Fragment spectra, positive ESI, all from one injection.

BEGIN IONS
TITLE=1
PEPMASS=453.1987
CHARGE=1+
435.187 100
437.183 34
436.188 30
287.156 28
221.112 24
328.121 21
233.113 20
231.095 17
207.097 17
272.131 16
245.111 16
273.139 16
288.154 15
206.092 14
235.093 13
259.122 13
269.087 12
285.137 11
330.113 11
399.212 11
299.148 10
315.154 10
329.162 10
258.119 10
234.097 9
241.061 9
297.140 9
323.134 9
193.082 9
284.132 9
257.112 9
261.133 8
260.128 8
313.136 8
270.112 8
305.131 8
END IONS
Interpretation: Best ion formula, uncertain: C26H30ClN2O3+. Observed at 4.4 min.

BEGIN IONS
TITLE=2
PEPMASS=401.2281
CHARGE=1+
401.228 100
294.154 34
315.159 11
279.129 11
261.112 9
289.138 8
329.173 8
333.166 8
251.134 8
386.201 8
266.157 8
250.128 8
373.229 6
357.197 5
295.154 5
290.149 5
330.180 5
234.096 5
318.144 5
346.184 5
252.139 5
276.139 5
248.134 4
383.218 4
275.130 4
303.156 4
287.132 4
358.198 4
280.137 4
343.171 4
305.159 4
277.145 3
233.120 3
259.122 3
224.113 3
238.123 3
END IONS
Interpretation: Losses from the precursor: H2O to 383.218, C5H8 to 333.166. Formula: undetermined. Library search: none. Observed at 4.5 min.

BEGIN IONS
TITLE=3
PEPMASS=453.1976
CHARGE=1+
435.185 100 C26H28ClN2O2+ (H2O lost)
287.155 31
328.113 29
221.113 28
437.184 24
206.089 22
233.109 22
235.094 18
436.190 18
244.105 15
245.116 15 C15H17O3+
231.100 14
259.124 14
318.136 14
207.095 13 C13H16Cl+
270.115 13
271.130 12
272.131 12
323.137 12 C19H19N2O3+
288.158 12
300.134 11 C15H23ClNO3+
257.115 11
315.155 11
241.062 10
325.137 10 C21H22ClO+
313.146 10 C19H22ClN2+
269.098 10
249.108 9
319.143 9 C20H19N2O2+
309.125 9
220.104 9
399.201 9
438.187 9
243.094 8 C16H16Cl+
453.196 8 C26H30ClN2O3+ precursor
285.139 8
END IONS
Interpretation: Best ion formula, uncertain: C26H30ClN2O3+. Confidence 0.65. Observed at 4.5 min.
Structure candidates for C26H29ClN2O3 [M+H]+, most likely first: Ambiguine D isonitrile, [C-]#[N+]C12C3OC3C(C)(C)C3=Nc4cccc5c4C3(O)C1(O)C(CC(Cl)C2(C)C=C)C5(C)C, p=0.44 | something else, p=0.56

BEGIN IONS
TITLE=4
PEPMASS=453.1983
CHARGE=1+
435.186 100 C26H28ClN2O2+ (H2O lost)
436.186 50
287.154 49
437.184 46
221.111 37 C14H18Cl+
233.115 33 C14H17O3+
207.097 32
328.116 29
206.089 27
257.107 25
271.124 25
235.092 24
272.134 24
259.123 23
269.086 22 C16H14ClN2+
245.114 22
243.097 21
313.139 21
399.211 21
273.141 20 C18H22Cl+
318.138 20
258.120 19
249.113 19
260.124 18
329.157 17
285.129 16 C21H17O+
231.096 15
270.116 15
330.117 15
222.104 14 C13H17ClN+
264.140 13 C18H18NO+
438.184 13
232.108 13 C11H19ClNO2+
234.089 13 C10H17ClNO3+
299.147 13
300.134 13 C15H23ClNO3+
END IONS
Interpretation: Best ion formula, uncertain: C26H30ClN2O3+. Confidence 0.65. Observed at 4.6 min.
Structure candidates for C26H29ClN2O3 [M+H]+, most likely first: Ambiguine D isonitrile, [C-]#[N+]C12C3OC3C(C)(C)C3=Nc4cccc5c4C3(O)C1(O)C(CC(Cl)C2(C)C=C)C5(C)C, p=0.45 | something else, p=0.55

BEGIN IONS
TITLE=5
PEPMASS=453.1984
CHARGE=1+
435.185 100 C26H28ClN2O2+ (H2O lost)
287.155 45
207.099 34
437.181 33
436.187 33
221.111 27
273.140 23
206.087 22
233.110 21 C15H18Cl+
328.117 20
259.127 18
245.113 18
300.128 17
235.097 17
232.108 17
231.096 16
269.092 16
243.094 15 C16H16Cl+
257.113 15
241.057 15
285.135 14 C14H22ClN2O2+
272.131 14
299.152 14
315.150 14
244.103 14
218.093 13 C10H17ClNO2+
288.160 13
329.157 13
323.134 12 C20H20ClN2+
229.077 12
309.125 12
258.117 11
399.215 11
289.139 11
313.131 11 C15H22ClN2O3+
330.116 10
END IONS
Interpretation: Best ion formula, uncertain: C26H30ClN2O3+. Confidence 0.65. Observed at 4.6 min.
Structure candidates for C26H29ClN2O3 [M+H]+, most likely first: Ambiguine D isonitrile, [C-]#[N+]C12C3OC3C(C)(C)C3=Nc4cccc5c4C3(O)C1(O)C(CC(Cl)C2(C)C=C)C5(C)C, p=0.46 | something else, p=0.54

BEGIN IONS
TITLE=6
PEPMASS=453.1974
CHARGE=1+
435.186 100 C26H28ClN2O2+ (H2O lost)
437.185 24
221.112 23
436.189 22
233.111 21 C15H18Cl+
287.158 19 C19H24Cl+
272.132 15
207.096 15
257.109 15
206.089 14
245.115 14
235.096 13
328.120 13
318.144 13
259.123 13
247.098 11 C14H16ClN2+
285.140 11
313.136 11 C20H22ClO+
234.092 10 C16H12NO+
399.212 10
243.091 10
299.151 10 C15H24ClN2O2+
323.125 9
273.137 9
246.121 9
231.096 9
270.116 9
269.094 9
315.157 8
263.124 8
258.119 8
241.054 8 C14H10ClN2+
219.098 7
256.109 7 C13H19ClNO2+
232.107 7
327.156 7
END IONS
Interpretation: Best ion formula, uncertain: C26H30ClN2O3+. Confidence 0.65. Observed at 4.6 min.
Structure candidates for C26H29ClN2O3 [M+H]+, most likely first: Ambiguine D isonitrile, [C-]#[N+]C12C3OC3C(C)(C)C3=Nc4cccc5c4C3(O)C1(O)C(CC(Cl)C2(C)C=C)C5(C)C, p=0.45 | something else, p=0.55

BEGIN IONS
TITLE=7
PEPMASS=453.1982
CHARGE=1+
435.185 100 C26H28ClN2O2+ (H2O lost)
287.157 36
437.188 36
328.115 34
221.111 32
436.187 26
206.089 22
299.155 21
258.121 20
285.137 18
272.135 18
259.122 17
234.098 16
235.093 16
313.132 16 C15H22ClN2O3+
315.150 16
273.137 15
288.154 15
301.140 14
245.116 14 C15H17O3+
207.095 14
233.112 14
219.097 13
327.150 13 C21H24ClO+
231.100 13 C14H15O3+
300.140 12 C21H18NO+
284.135 12
323.134 11
250.125 11
257.116 11 C16H17O3+
438.185 10
330.104 10
247.124 10
399.211 10
241.061 9
290.143 9
END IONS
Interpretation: Best ion formula, uncertain: C26H30ClN2O3+. Confidence 0.65. Observed at 4.6 min.
Structure candidates for C26H29ClN2O3 [M+H]+, most likely first: Ambiguine D isonitrile, [C-]#[N+]C12C3OC3C(C)(C)C3=Nc4cccc5c4C3(O)C1(O)C(CC(Cl)C2(C)C=C)C5(C)C, p=0.46 | something else, p=0.54

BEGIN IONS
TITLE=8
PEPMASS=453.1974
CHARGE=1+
435.186 100 C26H28ClN2O2+ (H2O lost)
437.181 46
287.158 39 C19H24Cl+
328.120 35
436.192 34
245.111 34 C16H18Cl+
233.109 33
221.112 30
207.097 21
258.119 20
269.084 19 C16H14ClN2+
206.089 19
273.140 19
257.114 19
259.122 18
313.135 17 C20H22ClO+
219.096 17
399.210 17 C26H27N2O2+ (H3ClO lost)
438.184 16
327.150 15
235.094 15
271.118 15
241.056 14
232.107 13
272.136 13
285.148 13 C18H21O3+
231.100 13 C14H15O3+
244.102 12
284.128 12 C17H18NO3+
323.136 12 C19H19N2O3+
299.153 11
192.073 11
247.101 10 C14H16ClN2+
301.144 10
260.130 10 C15H18NO3+
317.139 10
END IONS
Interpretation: Best ion formula, uncertain: C26H30ClN2O3+. Confidence 0.65. Observed at 4.7 min.
Structure candidates for C26H29ClN2O3 [M+H]+, most likely first: Ambiguine D isonitrile, [C-]#[N+]C12C3OC3C(C)(C)C3=Nc4cccc5c4C3(O)C1(O)C(CC(Cl)C2(C)C=C)C5(C)C, p=0.46 | something else, p=0.54

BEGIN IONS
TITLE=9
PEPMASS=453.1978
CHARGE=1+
435.186 100 C26H28ClN2O2+ (H2O lost)
287.157 37 C19H24Cl+
245.109 24
436.189 24
437.185 23
206.092 22
207.095 21 C13H16Cl+
221.109 20
243.093 19
328.119 19
235.093 17
233.117 16 C14H17O3+
219.096 16
288.156 16
247.098 14
285.128 14 C21H17O+
234.098 14
270.113 13 C16H16NO3+
299.157 13
301.129 13 C14H22ClN2O3+
257.115 12
399.209 12 C26H27N2O2+ (H3ClO lost)
259.115 12
313.133 12 C15H22ClN2O3+
244.103 12
273.134 12
329.145 11
269.086 9 C16H14ClN2+
300.123 9
323.135 9
327.150 9 C21H24ClO+
231.100 8 C14H15O3+
315.154 8
258.120 8
232.109 7 C11H19ClNO2+
246.118 7
END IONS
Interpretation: Best ion formula, uncertain: C26H30ClN2O3+. Confidence 0.65. Observed at 4.7 min.
Structure candidates for C26H29ClN2O3 [M+H]+, most likely first: Ambiguine D isonitrile, [C-]#[N+]C12C3OC3C(C)(C)C3=Nc4cccc5c4C3(O)C1(O)C(CC(Cl)C2(C)C=C)C5(C)C, p=0.45 | something else, p=0.55

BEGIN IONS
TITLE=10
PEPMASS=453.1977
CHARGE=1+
435.187 100 C26H28ClN2O2+ (H2O lost)
437.183 34
287.154 34
436.186 32
221.112 22
285.141 22
207.098 19
272.137 19
206.088 18
273.137 17
245.115 17
233.113 16
323.132 16 C20H20ClN2+
235.091 16
259.122 15
269.091 15 C15H13N2O3+
232.117 14
243.091 14
301.170 14
328.115 13
315.154 13
327.153 12 C21H24ClO+
284.135 12
325.138 12 C21H22ClO+
234.090 12
241.060 12 C13H9N2O3+
318.141 11
258.115 11
330.112 10
399.209 10 C26H27N2O2+ (H3ClO lost)
264.142 10
329.151 10 C23H21O2+
313.134 9
246.121 9
286.137 9 C18H21ClN+
453.202 9
END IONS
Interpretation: Tentatively Ambiguine D isonitrile, [C-]#[N+]C12C3OC3C(C)(C)C3=Nc4cccc5c4C3(O)C1(O)C(CC(Cl)C2(C)C=C)C5(C)C or a related isomer (C26H29ClN2O3, [M+H]+). This scan alone may not settle the call. Confidence 0.68. Observed at 4.7 min.
Structure candidates for C26H29ClN2O3 [M+H]+, most likely first: Ambiguine D isonitrile, [C-]#[N+]C12C3OC3C(C)(C)C3=Nc4cccc5c4C3(O)C1(O)C(CC(Cl)C2(C)C=C)C5(C)C, p=0.28 | something else, p=0.72

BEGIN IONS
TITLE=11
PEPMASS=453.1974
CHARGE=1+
435.187 100 C26H28ClN2O2+ (H2O lost)
436.189 38
206.085 35
287.156 32
219.096 29
288.163 28
437.180 27
328.121 27
313.138 26 C20H22ClO+
272.135 21
221.112 19
257.113 19
299.162 19
273.136 19 C13H22ClN2O2+
233.112 16
285.138 15
290.155 14 C20H20NO+
301.154 13 C17H21N2O3+
297.140 12 C20H22Cl+
319.152 12
231.099 12
222.097 12
235.091 12
245.109 12
311.151 11 C16H24ClN2O2+
207.094 11 C13H16Cl+
260.125 11
303.117 11
309.147 11 C20H21O3+
243.092 11
300.142 11
258.123 11
269.099 10
330.114 10
278.118 10 C18H16NO2+
244.107 10
END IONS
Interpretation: [M+H]+ of C26H29ClN2O3; probably Ambiguine D isonitrile, [C-]#[N+]C12C3OC3C(C)(C)C3=Nc4cccc5c4C3(O)C1(O)C(CC(Cl)C2(C)C=C)C5(C)C or a near isomer. Likely class: Tetralins. Confidence 0.75. Observed at 4.8 min.
Structure candidates for C26H29ClN2O3 [M+H]+, most likely first: Ambiguine D isonitrile, [C-]#[N+]C12C3OC3C(C)(C)C3=Nc4cccc5c4C3(O)C1(O)C(CC(Cl)C2(C)C=C)C5(C)C, p=0.43 | something else, p=0.57

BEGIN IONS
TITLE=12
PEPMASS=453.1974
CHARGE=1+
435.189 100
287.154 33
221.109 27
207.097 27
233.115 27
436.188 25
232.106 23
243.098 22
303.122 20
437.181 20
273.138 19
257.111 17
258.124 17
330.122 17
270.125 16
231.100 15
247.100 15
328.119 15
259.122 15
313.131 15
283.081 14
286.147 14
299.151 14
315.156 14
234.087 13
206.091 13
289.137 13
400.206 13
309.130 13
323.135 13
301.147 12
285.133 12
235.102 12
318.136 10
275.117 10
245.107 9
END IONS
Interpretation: Best ion formula, uncertain: C26H30ClN2O3+. Observed at 4.8 min.

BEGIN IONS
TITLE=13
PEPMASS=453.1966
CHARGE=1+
435.183 100 C26H28ClN2O2+ (H2O lost)
221.110 48 C14H18Cl+
437.183 47
436.193 44
287.158 38 C19H24Cl+
269.094 36
245.114 36
318.130 35
328.120 35
272.133 33
206.088 32
299.157 29 C20H24Cl+
257.116 29 C16H17O3+
247.097 28
261.146 28
233.108 27
313.141 27
207.093 27
259.127 26 C17H20Cl+
285.145 23
399.201 23
243.095 22 C16H16Cl+
241.067 22
258.115 20
231.092 19
300.134 19 C15H23ClNO3+
305.132 17
271.130 16
270.059 16
288.162 16
255.082 16
293.080 15
260.121 14 C16H19ClN+
315.156 14
327.144 14
329.170 14
END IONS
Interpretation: [M+H]+ of C26H29ClN2O3; probably Ambiguine D isonitrile, [C-]#[N+]C12C3OC3C(C)(C)C3=Nc4cccc5c4C3(O)C1(O)C(CC(Cl)C2(C)C=C)C5(C)C or a near isomer. Likely class: Tetralins. Confidence 0.75. Observed at 4.8 min.
Structure candidates for C26H29ClN2O3 [M+H]+, most likely first: Ambiguine D isonitrile, [C-]#[N+]C12C3OC3C(C)(C)C3=Nc4cccc5c4C3(O)C1(O)C(CC(Cl)C2(C)C=C)C5(C)C, p=0.45 | something else, p=0.55

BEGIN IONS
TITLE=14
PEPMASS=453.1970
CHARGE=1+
435.183 100 C26H28ClN2O2+ (H2O lost)
436.188 42
287.154 33
233.113 30
221.109 30
272.130 26
243.107 25
328.124 23
245.115 22 C15H17O3+
206.088 21
259.129 20
231.094 19
222.125 18 C10H21ClNO2+
437.188 17
286.125 17
323.137 16 C19H19N2O3+
273.137 16
258.116 15
269.090 14 C15H13N2O3+
315.150 14
313.138 13 C20H22ClO+
301.169 13
330.117 12
241.064 12
305.143 12 C17H22ClN2O+
327.143 11
218.086 11
318.135 11
329.156 11 C23H21O2+
271.121 11
289.141 11
300.127 11
284.135 11
256.114 10 C19H14N+
261.119 10
257.108 10
END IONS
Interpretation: Best ion formula, uncertain: C26H30ClN2O3+. Confidence 0.65. Observed at 4.8 min.
Structure candidates for C26H29ClN2O3 [M+H]+, most likely first: Ambiguine D isonitrile, [C-]#[N+]C12C3OC3C(C)(C)C3=Nc4cccc5c4C3(O)C1(O)C(CC(Cl)C2(C)C=C)C5(C)C, p=0.44 | something else, p=0.56

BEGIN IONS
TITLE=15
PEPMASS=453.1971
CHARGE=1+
435.185 100 C26H28ClN2O2+ (H2O lost)
287.159 58
207.095 54 C13H16Cl+
328.112 45 C19H19ClNO2+
437.178 41
273.145 39
221.106 35
436.199 34
245.114 34
232.112 31 C17H14N+
270.129 28 C20H16N+
233.113 25
313.128 25
299.159 24
285.138 23
250.128 21
258.123 21
371.162 19
257.116 18 C16H17O3+
206.088 17
323.140 17
218.091 17
239.135 17
195.104 16
234.113 16 C13H16NO3+
259.124 16
284.122 16 C18H19ClN+
309.125 15
193.083 15
324.150 15 C21H23ClN+
322.105 15
327.157 15
217.086 14 C13H13O3+
243.093 14
264.135 14 C12H23ClNO3+
329.151 14
END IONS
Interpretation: [M+H]+ of C26H29ClN2O3; probably Ambiguine D isonitrile, [C-]#[N+]C12C3OC3C(C)(C)C3=Nc4cccc5c4C3(O)C1(O)C(CC(Cl)C2(C)C=C)C5(C)C or a near isomer. Confidence 0.75. Observed at 4.9 min.
Structure candidates for C26H29ClN2O3 [M+H]+, most likely first: Ambiguine D isonitrile, [C-]#[N+]C12C3OC3C(C)(C)C3=Nc4cccc5c4C3(O)C1(O)C(CC(Cl)C2(C)C=C)C5(C)C, p=0.43 | something else, p=0.57

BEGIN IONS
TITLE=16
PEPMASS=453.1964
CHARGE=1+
435.183 100 C26H28ClN2O2+ (H2O lost)
287.163 56 C18H23O3+
245.113 41
231.095 38 C15H16Cl+
221.113 38
206.087 36
207.097 31
234.089 29 C10H17ClNO3+
318.133 26
328.116 26
233.111 24 C15H18Cl+
437.179 24
243.091 23
297.137 22 C15H22ClN2O2+
217.087 22 C13H13O3+
371.178 22
330.107 21
244.101 21
269.079 20
236.097 18
257.115 17
436.188 17
270.035 17
246.116 16
327.149 16
208.109 15 C9H19ClNO2+
300.133 15
258.120 15
262.128 15
274.159 14
219.095 13 C14H16Cl+
232.101 13
272.123 13
302.144 13
256.120 13
271.127 12 C18H20Cl+
END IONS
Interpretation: [M+H]+ of C26H29ClN2O3; probably Ambiguine D isonitrile, [C-]#[N+]C12C3OC3C(C)(C)C3=Nc4cccc5c4C3(O)C1(O)C(CC(Cl)C2(C)C=C)C5(C)C or a near isomer. Likely class: Tetralins. Confidence 0.75. Observed at 4.9 min.
Structure candidates for C26H29ClN2O3 [M+H]+, most likely first: Ambiguine D isonitrile, [C-]#[N+]C12C3OC3C(C)(C)C3=Nc4cccc5c4C3(O)C1(O)C(CC(Cl)C2(C)C=C)C5(C)C, p=0.43 | something else, p=0.57

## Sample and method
Acquired on: microQTOF
Run type: standard
Material: Ambiguine D isonitrile
Method: microQTOF
Study: Freshwater Cyanobacteria Standards University of Hawaii at Manoa
Keywords: Freshwater Cultured Cyanobacteria
